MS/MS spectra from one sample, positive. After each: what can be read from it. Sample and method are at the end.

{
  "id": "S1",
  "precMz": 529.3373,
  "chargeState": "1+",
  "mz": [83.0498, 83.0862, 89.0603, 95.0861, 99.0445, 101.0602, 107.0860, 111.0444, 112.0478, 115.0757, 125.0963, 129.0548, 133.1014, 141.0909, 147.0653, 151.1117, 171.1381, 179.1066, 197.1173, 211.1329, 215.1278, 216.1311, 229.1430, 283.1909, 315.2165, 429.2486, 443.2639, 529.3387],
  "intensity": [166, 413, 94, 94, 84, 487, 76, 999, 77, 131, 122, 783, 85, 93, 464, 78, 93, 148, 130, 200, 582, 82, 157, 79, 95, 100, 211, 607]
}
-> Ranked ion formulas (unconfirmed): C28H49O9+ (score 0.79, explains 100%). The first would be C28H48O9 as [M+H]+. If C28H49O9+: peaks explained: 443.2639 C23H39O8+, 429.2486 C22H37O8+, 315.2165 C17H31O5+, 283.1909 C16H27O4+, 229.1430 C12H21O4+, 215.1278 C11H19O4+, 211.1329 C12H19O3+, 197.1173 C11H17O3+, 179.1066 C11H15O2+, 171.1381 C10H19O2+, 151.1117 C10H15O+, 147.0653 C6H11O4+, 141.0909 C8H13O2+, 129.0548 C6H9O3+, 115.0757 C6H11O2+, 111.0444 C6H7O2+, 107.0860 C8H11+, 101.0602 C5H9O2+, 99.0445 C5H7O2+, 95.0861 C7H11+, 89.0603 C4H9O2+, 83.0862 C6H11+, 83.0498 C5H7O+. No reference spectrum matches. It comes off at 5.0 min.

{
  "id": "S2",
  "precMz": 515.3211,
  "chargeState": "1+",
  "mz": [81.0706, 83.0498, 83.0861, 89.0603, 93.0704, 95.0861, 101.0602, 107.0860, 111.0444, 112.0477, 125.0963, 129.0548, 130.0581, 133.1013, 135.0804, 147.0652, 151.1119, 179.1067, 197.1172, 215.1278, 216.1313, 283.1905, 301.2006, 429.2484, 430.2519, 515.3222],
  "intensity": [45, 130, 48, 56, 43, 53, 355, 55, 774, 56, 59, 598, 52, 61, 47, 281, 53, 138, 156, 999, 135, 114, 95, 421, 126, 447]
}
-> Ion C27H47O9+, likely [M+H]+ of C27H46O9; structure open. A better scan would help confirm this. It comes off at 5.0 min.
Peaks:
- 81.0706 = C6H9+
- 83.0498 = C5H7O+
- 83.0861 = C6H11+
- 89.0603 = C4H9O2+
- 93.0704 = C7H9+
- 95.0861 = C7H11+
- 101.0602 = C5H9O2+
- 107.0860 = C8H11+
- 111.0444 = C6H7O2+
- 129.0548 = C6H9O3+
- 147.0652 = C6H11O4+
- 151.1119 = C10H15O+
- 179.1067 = C11H15O2+
- 197.1172 = C11H17O3+
- 215.1278 = C11H19O4+
- 283.1905 = C16H27O4+
- 301.2006 = C16H29O5+
- 429.2484 = C22H37O8+ (C5H10O lost)
- 515.3222 = precursor

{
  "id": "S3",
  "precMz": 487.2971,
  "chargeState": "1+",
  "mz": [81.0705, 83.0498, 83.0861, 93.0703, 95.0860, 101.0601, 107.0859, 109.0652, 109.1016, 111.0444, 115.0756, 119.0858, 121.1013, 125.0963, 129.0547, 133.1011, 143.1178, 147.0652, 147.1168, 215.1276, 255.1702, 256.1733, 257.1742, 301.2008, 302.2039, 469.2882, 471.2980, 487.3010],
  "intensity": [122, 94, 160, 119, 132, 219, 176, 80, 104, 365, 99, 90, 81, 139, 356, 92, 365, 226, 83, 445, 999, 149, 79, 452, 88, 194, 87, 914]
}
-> Losses from the precursor: H2O to 469.2882. Low-mass fragments fit 147.1168 C11H15+, 129.0547 C6H9O3+, 121.1013 C9H13+, 119.0858 C9H11+, 115.0756 C6H11O2+, 111.0444 C6H7O2+, 109.1016 C8H13+, 109.0652 C7H9O+, 107.0859 C8H11+, 101.0601 C5H9O2+, 95.0860 C7H11+, 93.0703 C7H9+, 83.0861 C6H11+, 83.0498 C5H7O+, 81.0705 C6H9+. No formula scored well. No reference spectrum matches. It comes off at 5.0 min.

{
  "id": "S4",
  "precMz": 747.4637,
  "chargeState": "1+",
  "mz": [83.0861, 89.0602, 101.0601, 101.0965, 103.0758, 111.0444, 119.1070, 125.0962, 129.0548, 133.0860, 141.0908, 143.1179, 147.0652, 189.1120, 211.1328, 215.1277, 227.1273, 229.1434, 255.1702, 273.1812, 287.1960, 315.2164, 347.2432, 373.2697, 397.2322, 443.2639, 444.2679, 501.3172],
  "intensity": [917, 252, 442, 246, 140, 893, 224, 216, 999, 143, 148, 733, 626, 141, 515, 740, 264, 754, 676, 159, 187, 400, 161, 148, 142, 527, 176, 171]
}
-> Low-mass fragments fit 143.1179 C7H15N2O+, 129.0548 C6H9O3+, 119.1070 C6H15O2+, 111.0444 C6H7O2+, 103.0758 C5H11O2+, 101.0965 C6H13O+, 101.0601 C5H9O2+, 89.0602 C4H9O2+, 83.0861 C6H11+. Commonly read as 89.0602 (polyethylene glycol unit), though other structures fit. Ranked ion formulas (unconfirmed): C37H67N2O13+ (score 0.25, explains 100%). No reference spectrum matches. It comes off at 5.1 min.

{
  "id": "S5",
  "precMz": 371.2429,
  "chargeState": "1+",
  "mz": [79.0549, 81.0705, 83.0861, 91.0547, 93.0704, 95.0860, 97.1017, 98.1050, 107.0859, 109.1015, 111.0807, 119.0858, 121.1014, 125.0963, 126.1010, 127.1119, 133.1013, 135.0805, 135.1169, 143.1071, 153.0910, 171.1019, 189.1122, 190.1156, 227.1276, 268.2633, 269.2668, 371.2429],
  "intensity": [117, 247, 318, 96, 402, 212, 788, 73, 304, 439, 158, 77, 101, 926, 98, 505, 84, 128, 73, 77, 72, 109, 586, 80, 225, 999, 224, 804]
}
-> Ion C20H35O6+, likely [M+H]+ of C20H34O6; structure open. It comes off at 5.0 min.
Peaks:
- 79.0549 = C6H7+
- 81.0705 = C6H9+
- 83.0861 = C6H11+
- 91.0547 = C7H7+
- 93.0704 = C7H9+
- 95.0860 = C7H11+
- 97.1017 = C7H13+
- 107.0859 = C8H11+
- 109.1015 = C8H13+
- 111.0807 = C7H11O+
- 119.0858 = C9H11+
- 121.1014 = C9H13+
- 127.1119 = C8H15O+
- 135.1169 = C10H15+
- 143.1071 = C8H15O2+
- 153.0910 = C9H13O2+
- 171.1019 = C9H15O3+
- 189.1122 = C9H17O4+ (C11H18O2 lost)
- 227.1276 = C12H19O4+ (C8H16O2 lost)
- 371.2429 = precursor

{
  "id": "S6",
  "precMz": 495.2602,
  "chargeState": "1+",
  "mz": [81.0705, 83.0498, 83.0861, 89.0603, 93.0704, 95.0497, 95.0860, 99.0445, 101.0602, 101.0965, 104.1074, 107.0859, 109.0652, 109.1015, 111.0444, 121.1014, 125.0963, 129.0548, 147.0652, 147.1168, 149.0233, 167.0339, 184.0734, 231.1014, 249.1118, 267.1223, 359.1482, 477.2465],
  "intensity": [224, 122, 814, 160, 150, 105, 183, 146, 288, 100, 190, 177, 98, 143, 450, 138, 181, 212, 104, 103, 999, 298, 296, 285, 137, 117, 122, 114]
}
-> Ion C26H39O9+, likely [M+H]+ of C26H38O9; structure open. It comes off at 5.0 min.
Structure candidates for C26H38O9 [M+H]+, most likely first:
- O=C(O)CCCCC(=O)OCCCCCCOC(=O)c1ccc(C(=O)OCCCCCCO)cc1 (13%)
- something else (87%)
Peaks:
- 81.0705 = C6H9+
- 83.0498 = C5H7O+
- 83.0861 = C6H11+
- 89.0603 = C4H9O2+
- 93.0704 = C7H9+
- 95.0497 = C6H7O+
- 95.0860 = C7H11+
- 99.0445 = C5H7O2+
- 101.0602 = C5H9O2+
- 101.0965 = C6H13O+
- 107.0859 = C8H11+
- 109.0652 = C7H9O+
- 109.1015 = C8H13+
- 111.0444 = C6H7O2+
- 121.1014 = C9H13+
- 129.0548 = C6H9O3+
- 147.0652 = C6H11O4+
- 147.1168 = C11H15+
- 149.0233 = C8H5O3+
- 167.0339 = C8H7O4+
- 184.0734 = C9H12O4+•
- 231.1014 = C14H15O3+
- 249.1118 = C14H17O4+
- 267.1223 = C14H19O5+

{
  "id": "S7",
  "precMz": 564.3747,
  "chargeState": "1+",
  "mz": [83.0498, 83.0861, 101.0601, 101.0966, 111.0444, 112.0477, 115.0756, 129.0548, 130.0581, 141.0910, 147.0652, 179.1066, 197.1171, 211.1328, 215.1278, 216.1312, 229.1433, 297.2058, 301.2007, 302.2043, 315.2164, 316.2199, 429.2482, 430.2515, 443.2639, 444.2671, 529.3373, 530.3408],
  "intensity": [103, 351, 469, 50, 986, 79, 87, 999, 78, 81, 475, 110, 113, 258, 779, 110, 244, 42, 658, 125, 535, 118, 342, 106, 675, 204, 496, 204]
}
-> Losses from the precursor: H2O + NH3 to 529.3373. Low-mass fragments fit 141.0910 C8H13O2+, 129.0548 C6H9O3+, 115.0756 C6H11O2+, 111.0444 C6H7O2+, 101.0966 C6H13O+, 101.0601 C5H9O2+, 83.0861 C6H11+, 83.0498 C5H7O+. No formula scored well. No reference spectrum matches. It comes off at 5.0 min.

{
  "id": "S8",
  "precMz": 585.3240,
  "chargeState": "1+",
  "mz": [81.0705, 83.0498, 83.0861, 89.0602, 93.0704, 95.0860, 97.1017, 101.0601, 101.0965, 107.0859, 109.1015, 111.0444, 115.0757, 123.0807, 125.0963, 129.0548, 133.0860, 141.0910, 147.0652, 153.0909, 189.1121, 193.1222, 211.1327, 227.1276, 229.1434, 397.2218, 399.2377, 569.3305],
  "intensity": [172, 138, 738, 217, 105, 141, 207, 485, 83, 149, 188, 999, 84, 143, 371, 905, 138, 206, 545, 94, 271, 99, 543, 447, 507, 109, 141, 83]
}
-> Tentative composition C30H49O11+. A better scan would help confirm this. It comes off at 5.0 min.
Peaks:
- 81.0705 = C6H9+
- 83.0498 = C5H7O+
- 83.0861 = C6H11+
- 89.0602 = C4H9O2+
- 93.0704 = C7H9+
- 95.0860 = C7H11+
- 97.1017 = C7H13+
- 101.0601 = C5H9O2+
- 101.0965 = C6H13O+
- 107.0859 = C8H11+
- 109.1015 = C8H13+
- 111.0444 = C6H7O2+
- 115.0757 = C6H11O2+
- 129.0548 = C6H9O3+
- 141.0910 = C8H13O2+
- 147.0652 = C6H11O4+
- 153.0909 = C9H13O2+
- 189.1121 = C9H17O4+
- 193.1222 = C12H17O2+
- 211.1327 = C12H19O3+
- 227.1276 = C12H19O4+
- 229.1434 = C12H21O4+
- 397.2218 = C21H33O7+ (C9H16O4 lost)
- 399.2377 = C21H35O7+ (C9H14O4 lost)

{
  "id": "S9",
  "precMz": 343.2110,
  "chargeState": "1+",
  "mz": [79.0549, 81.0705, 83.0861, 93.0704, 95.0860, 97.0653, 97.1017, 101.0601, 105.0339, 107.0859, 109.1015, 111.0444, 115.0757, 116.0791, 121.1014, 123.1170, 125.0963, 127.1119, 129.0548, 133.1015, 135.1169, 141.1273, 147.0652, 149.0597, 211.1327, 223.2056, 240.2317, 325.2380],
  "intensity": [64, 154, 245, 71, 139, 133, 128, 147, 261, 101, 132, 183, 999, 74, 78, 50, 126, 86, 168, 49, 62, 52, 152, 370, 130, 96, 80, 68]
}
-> Tentative composition C18H31O6+. It comes off at 5.0 min.
Peaks:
- 79.0549 = C6H7+
- 81.0705 = C6H9+
- 83.0861 = C6H11+
- 93.0704 = C7H9+
- 95.0860 = C7H11+
- 97.0653 = C6H9O+
- 97.1017 = C7H13+
- 101.0601 = C5H9O2+
- 105.0339 = C7H5O+
- 107.0859 = C8H11+
- 109.1015 = C8H13+
- 111.0444 = C6H7O2+
- 115.0757 = C6H11O2+
- 121.1014 = C9H13+
- 123.1170 = C9H15+
- 127.1119 = C8H15O+
- 129.0548 = C6H9O3+
- 135.1169 = C10H15+
- 141.1273 = C9H17O+
- 147.0652 = C6H11O4+ (C12H20O2 lost)
- 149.0597 = C9H9O2+ (C9H22O4 lost)
- 211.1327 = C12H19O3+ (C6H12O3 lost)
- 223.2056 = C15H27O+ (C3H4O5 lost)

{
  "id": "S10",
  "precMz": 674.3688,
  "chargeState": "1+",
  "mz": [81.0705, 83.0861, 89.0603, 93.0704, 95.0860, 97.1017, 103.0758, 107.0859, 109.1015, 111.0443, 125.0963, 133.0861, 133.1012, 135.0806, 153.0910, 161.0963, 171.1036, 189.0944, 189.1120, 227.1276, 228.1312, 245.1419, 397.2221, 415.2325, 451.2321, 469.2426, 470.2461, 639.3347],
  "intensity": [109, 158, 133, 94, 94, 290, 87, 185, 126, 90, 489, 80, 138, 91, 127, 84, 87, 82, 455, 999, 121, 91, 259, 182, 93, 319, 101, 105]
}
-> Losses from the precursor: H2O + NH3 to 639.3347. Low-mass fragments fit 111.0443 C6H7O2+, 109.1015 C8H13+, 107.0859 C8H11+, 103.0758 C5H11O2+, 97.1017 C7H13+, 95.0860 C7H11+, 93.0704 C7H9+, 89.0603 C4H9O2+, 83.0861 C6H11+, 81.0705 C6H9+. No formula scored well. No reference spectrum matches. It comes off at 5.0 min.

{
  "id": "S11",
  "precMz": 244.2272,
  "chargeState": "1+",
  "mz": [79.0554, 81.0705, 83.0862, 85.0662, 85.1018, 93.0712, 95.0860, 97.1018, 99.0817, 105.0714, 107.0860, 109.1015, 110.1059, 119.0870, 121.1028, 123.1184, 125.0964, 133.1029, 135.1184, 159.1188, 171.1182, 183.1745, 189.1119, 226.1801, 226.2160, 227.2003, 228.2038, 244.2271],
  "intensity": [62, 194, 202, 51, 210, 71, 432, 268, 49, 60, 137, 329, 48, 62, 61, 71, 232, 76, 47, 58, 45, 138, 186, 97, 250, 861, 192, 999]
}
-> [M+H]+ of C14H29NO2; a weak lead is N-(3-hydroxypropyl)undecanamide, CCCCCCCCCCC(=O)NCCCO or something close to it. It comes off at 5.0 min.
Structure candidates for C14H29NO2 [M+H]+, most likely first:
- N-lauroylethanolamine, CCCCCCCCCCCC(=O)NCCO (30%)
- N-(3-hydroxypropyl)undecanamide, CCCCCCCCCCC(=O)NCCCO (11%)
- 2-aminoethyl dodecanoate, CCCCCCCCCCCC(=O)OCCN (5%)
- something else (54%)
Peaks:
- 81.0705 = C6H9+ (C8H21NO2 lost)
- 83.0862 = C6H11+ (C8H19NO2 lost)
- 85.1018 = C6H13+ (C8H17NO2 lost)
- 95.0860 = C7H11+ (C7H19NO2 lost)
- 97.1018 = C7H13+ (C7H17NO2 lost)
- 107.0860 = C8H11+ (C6H19NO2 lost)
- 109.1015 = C8H13+ (C6H17NO2 lost)
- 183.1745 = C12H23O+ (C2H7NO lost)
- 226.2160 = C14H28NO+ (H2O lost)
- 227.2003 = C14H27O2+ (NH3 lost)
- 244.2271 = precursor

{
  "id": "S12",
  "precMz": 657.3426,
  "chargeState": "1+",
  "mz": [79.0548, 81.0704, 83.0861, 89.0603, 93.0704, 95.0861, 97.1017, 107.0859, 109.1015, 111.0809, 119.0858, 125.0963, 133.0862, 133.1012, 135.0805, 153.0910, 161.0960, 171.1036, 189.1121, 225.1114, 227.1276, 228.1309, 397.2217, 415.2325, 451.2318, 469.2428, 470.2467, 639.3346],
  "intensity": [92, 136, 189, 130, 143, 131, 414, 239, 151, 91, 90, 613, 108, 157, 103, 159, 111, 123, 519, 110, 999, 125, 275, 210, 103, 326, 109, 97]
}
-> Low-mass fragments fit 119.0858 C9H11+, 111.0809 C7H11O+, 109.1015 C8H13+, 107.0859 C8H11+, 97.1017 C7H13+, 95.0861 C7H11+, 93.0704 C7H9+, 89.0603 C4H9O2+, 83.0861 C6H11+, 81.0704 C6H9+, 79.0548 C6H7+. No formula scored well. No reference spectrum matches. It comes off at 5.0 min.

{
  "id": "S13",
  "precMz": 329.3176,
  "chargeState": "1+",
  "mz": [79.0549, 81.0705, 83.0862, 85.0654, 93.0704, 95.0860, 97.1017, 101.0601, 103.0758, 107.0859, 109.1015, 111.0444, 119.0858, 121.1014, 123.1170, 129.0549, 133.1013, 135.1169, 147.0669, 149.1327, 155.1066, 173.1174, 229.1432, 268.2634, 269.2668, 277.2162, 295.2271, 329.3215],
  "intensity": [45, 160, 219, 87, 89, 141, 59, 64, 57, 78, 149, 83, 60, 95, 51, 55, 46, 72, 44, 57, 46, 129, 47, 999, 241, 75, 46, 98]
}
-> Tentative composition C19H41N2O2+. A better scan would help confirm this. It comes off at 5.0 min.
Structure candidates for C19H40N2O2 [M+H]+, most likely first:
- N,N-dimethyl-3-(tetradecanoylamino)propan-1-amine oxide, CCCCCCCCCCCCCC(=O)NCCC[N+](C)(C)[O-] (32%)
- something else (68%)
Peaks:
- 79.0549 = C6H7+
- 81.0705 = C6H9+
- 83.0862 = C6H11+
- 85.0654 = C5H9O+
- 93.0704 = C7H9+
- 95.0860 = C7H11+
- 97.1017 = C7H13+
- 101.0601 = C5H9O2+
- 103.0758 = C5H11O2+
- 107.0859 = C8H11+
- 109.1015 = C8H13+
- 111.0444 = C6H7O2+
- 119.0858 = C9H11+
- 121.1014 = C9H13+
- 123.1170 = C9H15+
- 135.1169 = C10H15+ (C9H26N2O2 lost)
- 149.1327 = C11H17+ (C8H24N2O2 lost)
- 155.1066 = C9H15O2+ (C10H26N2 lost)
- 268.2634 = C17H34NO+ (C2H7NO lost)

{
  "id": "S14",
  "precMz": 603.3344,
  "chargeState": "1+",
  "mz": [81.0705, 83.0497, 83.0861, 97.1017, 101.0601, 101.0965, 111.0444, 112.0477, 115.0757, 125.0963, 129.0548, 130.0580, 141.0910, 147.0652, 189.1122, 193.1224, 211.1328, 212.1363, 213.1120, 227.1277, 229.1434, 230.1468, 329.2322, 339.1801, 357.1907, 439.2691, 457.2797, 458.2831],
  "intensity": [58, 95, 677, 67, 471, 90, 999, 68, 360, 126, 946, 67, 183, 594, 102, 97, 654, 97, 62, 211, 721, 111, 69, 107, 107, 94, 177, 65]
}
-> Tentative composition C30H51O12+. A better scan would help confirm this. It comes off at 5.0 min.
Peaks:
- 81.0705 = C6H9+
- 83.0497 = C5H7O+
- 83.0861 = C6H11+
- 97.1017 = C7H13+
- 101.0601 = C5H9O2+
- 101.0965 = C6H13O+
- 111.0444 = C6H7O2+
- 115.0757 = C6H11O2+
- 129.0548 = C6H9O3+
- 141.0910 = C8H13O2+
- 147.0652 = C6H11O4+
- 189.1122 = C9H17O4+
- 193.1224 = C12H17O2+
- 211.1328 = C12H19O3+
- 213.1120 = C11H17O4+
- 227.1277 = C12H19O4+
- 229.1434 = C12H21O4+
- 329.2322 = C18H33O5+
- 339.1801 = C18H27O6+
- 357.1907 = C18H29O7+
- 439.2691 = C24H39O7+ (C6H12O5 lost)
- 457.2797 = C24H41O8+ (C6H10O4 lost)

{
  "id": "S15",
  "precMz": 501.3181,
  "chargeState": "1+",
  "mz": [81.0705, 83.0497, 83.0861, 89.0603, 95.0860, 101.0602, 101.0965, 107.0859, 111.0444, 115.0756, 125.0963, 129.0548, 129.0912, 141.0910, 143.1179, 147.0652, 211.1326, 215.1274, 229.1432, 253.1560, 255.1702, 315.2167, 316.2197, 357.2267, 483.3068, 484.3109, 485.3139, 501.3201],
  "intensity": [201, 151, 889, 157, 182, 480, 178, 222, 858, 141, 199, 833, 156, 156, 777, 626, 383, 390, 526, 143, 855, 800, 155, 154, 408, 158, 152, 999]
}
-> Losses from the precursor: H2O to 483.3068. Low-mass fragments fit 143.1179 C7H15N2O+, 141.0910 C8H13O2+, 129.0912 C7H13O2+, 129.0548 C6H9O3+, 115.0756 C6H11O2+, 111.0444 C6H7O2+, 107.0859 C8H11+, 101.0965 C6H13O+, 101.0602 C5H9O2+, 95.0860 C7H11+, 89.0603 C4H9O2+, 83.0861 C6H11+, 83.0497 C5H7O+, 81.0705 C6H9+. Commonly read as 89.0603 (polyethylene glycol unit), though other structures fit. Ranked ion formulas (unconfirmed): C25H45N2O8+ (score 0.31, explains 97%). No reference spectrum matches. It comes off at 5.1 min.

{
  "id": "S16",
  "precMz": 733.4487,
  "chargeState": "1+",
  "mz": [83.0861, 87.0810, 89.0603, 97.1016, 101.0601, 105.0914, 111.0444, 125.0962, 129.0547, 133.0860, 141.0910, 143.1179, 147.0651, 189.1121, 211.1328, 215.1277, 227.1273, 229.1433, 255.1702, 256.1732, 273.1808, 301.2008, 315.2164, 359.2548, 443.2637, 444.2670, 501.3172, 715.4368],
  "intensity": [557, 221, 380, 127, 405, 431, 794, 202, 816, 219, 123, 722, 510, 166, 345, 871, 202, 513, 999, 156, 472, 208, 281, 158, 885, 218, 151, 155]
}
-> Low-mass fragments fit 143.1179 C7H15N2O+, 141.0910 C8H13O2+, 129.0547 C6H9O3+, 111.0444 C6H7O2+, 105.0914 C5H13O2+, 101.0601 C5H9O2+, 97.1016 C7H13+, 89.0603 C4H9O2+, 87.0810 C5H11O+, 83.0861 C6H11+. Commonly read as 89.0603 (polyethylene glycol unit), though other structures fit. Ranked ion formulas (unconfirmed): C36H65N2O13+ (score 0.41, explains 100%). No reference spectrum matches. It comes off at 5.1 min.

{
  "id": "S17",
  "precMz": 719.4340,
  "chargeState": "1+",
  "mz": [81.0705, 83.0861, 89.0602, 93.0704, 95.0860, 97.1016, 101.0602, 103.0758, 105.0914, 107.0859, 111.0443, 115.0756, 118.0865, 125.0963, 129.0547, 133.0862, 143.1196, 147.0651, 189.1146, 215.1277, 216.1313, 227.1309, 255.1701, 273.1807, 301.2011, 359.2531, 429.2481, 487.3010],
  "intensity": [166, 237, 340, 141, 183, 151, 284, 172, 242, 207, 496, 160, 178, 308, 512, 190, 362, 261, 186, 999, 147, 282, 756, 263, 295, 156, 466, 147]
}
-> Low-mass fragments fit 129.0547 C6H9O3+, 118.0865 C5H12NO2+, 115.0756 C6H11O2+, 111.0443 C6H7O2+, 107.0859 C8H11+, 105.0914 C5H13O2+, 103.0758 C5H11O2+, 101.0602 C5H9O2+, 97.1016 C7H13+, 95.0860 C7H11+, 93.0704 C7H9+, 89.0602 C4H9O2+, 83.0861 C6H11+, 81.0705 C6H9+. Commonly read as 89.0602 (polyethylene glycol unit), though other structures fit. No formula scored well. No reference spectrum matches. It comes off at 5.0 min.

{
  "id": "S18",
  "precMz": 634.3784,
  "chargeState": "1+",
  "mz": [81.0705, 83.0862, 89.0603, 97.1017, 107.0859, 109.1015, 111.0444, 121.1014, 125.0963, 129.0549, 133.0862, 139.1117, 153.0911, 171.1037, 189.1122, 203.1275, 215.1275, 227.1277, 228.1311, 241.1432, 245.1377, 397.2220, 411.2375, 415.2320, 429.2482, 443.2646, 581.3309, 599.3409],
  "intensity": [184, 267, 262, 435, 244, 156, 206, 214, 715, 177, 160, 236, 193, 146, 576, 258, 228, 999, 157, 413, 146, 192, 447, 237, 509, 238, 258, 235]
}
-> Tentative composition C31H56NO12+. It comes off at 5.0 min.
Peaks:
- 81.0705 = C6H9+
- 83.0862 = C6H11+
- 89.0603 = C4H9O2+
- 97.1017 = C7H13+
- 107.0859 = C8H11+
- 109.1015 = C8H13+
- 111.0444 = C6H7O2+
- 121.1014 = C9H13+
- 129.0549 = C6H9O3+
- 139.1117 = C9H15O+
- 153.0911 = C9H13O2+
- 171.1037 = C12H13N+•
- 189.1122 = C9H17O4+
- 203.1275 = C10H19O4+
- 215.1275 = C11H19O4+
- 227.1277 = C12H19O4+
- 241.1432 = C13H21O4+
- 245.1377 = C12H21O5+
- 397.2220 = C21H33O7+
- 411.2375 = C22H35O7+
- 415.2320 = C21H35O8+
- 429.2482 = C22H37O8+
- 443.2646 = C23H39O8+ (C8H17NO4 lost)
- 581.3309 = C31H49O10+ (2 H2O + NH3 lost)
- 599.3409 = C31H51O11+ (H2O + NH3 lost)

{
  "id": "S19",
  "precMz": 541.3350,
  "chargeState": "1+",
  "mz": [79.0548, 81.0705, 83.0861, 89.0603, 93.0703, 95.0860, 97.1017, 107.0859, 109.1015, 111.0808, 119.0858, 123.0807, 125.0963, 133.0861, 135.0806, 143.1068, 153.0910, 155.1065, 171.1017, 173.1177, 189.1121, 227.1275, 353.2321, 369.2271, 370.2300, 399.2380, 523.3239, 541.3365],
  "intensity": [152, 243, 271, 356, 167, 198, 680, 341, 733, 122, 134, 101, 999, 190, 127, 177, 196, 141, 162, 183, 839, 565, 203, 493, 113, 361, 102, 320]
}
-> Tentative composition C27H50NaO9+. The call may need more than this one scan. It comes off at 5.0 min.
Structure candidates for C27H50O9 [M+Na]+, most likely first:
- CCCCCCCCC(CC(=O)O)OC(=O)CC(CCCCCCC)OC1OC(C)C(O)C(O)C1O (in silico) (9%)
- CCCCCCCC(CC(=O)OC)OC(=O)CC(CCCCCCC)OC1OC(C)C(O)C(O)C1O (in silico) (3%)
- something else (88%)
Peaks:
- 79.0548 = C6H7+
- 81.0705 = C6H9+
- 83.0861 = C6H11+
- 89.0603 = C4H9O2+
- 93.0703 = C7H9+
- 95.0860 = C7H11+
- 97.1017 = C7H13+
- 107.0859 = C8H11+
- 109.1015 = C8H13+
- 111.0808 = C7H11O+
- 119.0858 = C9H11+
- 143.1068 = C8H15O2+
- 153.0910 = C9H13O2+
- 155.1065 = C9H15O2+
- 171.1017 = C9H15O3+
- 173.1177 = C9H17O3+
- 189.1121 = C9H17O4+
- 227.1275 = C12H19O4+
- 353.2321 = C20H33O5+ (C7H17NaO4 lost)
- 369.2271 = C20H33O6+ (C7H17NaO3 lost)
- 399.2380 = C21H35O7+ (C6H15NaO2 lost)
- 523.3239 = C27H48NaO8+ (H2O lost)
- 541.3365 = precursor

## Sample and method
Listed for the study as a whole: Homo sapiens, environmental samples
Instrument: Orbitrap (Q-Exactive)
Preparation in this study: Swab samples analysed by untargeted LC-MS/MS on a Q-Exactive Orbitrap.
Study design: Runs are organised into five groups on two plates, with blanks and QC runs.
This injection: material: swab
